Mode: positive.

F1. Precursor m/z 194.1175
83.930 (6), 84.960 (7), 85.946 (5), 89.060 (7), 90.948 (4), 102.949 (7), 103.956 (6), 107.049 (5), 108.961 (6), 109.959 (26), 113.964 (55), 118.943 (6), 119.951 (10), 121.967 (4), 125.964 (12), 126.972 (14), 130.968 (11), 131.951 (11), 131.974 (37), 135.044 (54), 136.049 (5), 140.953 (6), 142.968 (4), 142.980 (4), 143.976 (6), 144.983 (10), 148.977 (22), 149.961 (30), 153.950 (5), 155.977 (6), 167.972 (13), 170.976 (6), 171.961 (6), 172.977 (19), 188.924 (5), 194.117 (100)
Ion formula probably C11H16NO2+. Some main peaks are unassigned, so the spectrum may be mixed. RT = 11.0 min

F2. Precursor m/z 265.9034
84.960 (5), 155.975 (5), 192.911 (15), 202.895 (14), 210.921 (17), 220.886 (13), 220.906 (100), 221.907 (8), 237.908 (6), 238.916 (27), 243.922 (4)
Reads as inorganic or metal-containing ion. Confidence 0.80. RT = 11.1 min

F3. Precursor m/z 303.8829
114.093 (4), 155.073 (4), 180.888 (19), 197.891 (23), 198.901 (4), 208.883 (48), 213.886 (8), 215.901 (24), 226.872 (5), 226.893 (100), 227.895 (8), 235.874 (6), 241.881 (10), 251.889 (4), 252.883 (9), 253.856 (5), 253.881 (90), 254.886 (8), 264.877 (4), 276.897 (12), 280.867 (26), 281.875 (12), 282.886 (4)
Reads as inorganic or metal-containing ion. Confidence 0.80. RT = 11.1 min

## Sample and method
Sample origin: Homo sapiens
Instrument: Q Exactive
Preparation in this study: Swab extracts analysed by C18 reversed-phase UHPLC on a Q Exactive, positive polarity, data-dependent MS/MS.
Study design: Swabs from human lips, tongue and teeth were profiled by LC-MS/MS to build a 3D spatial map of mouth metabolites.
Method: C18 RP-UHPLC, Q Exactive, positive mode
Material: mouth swab
Title: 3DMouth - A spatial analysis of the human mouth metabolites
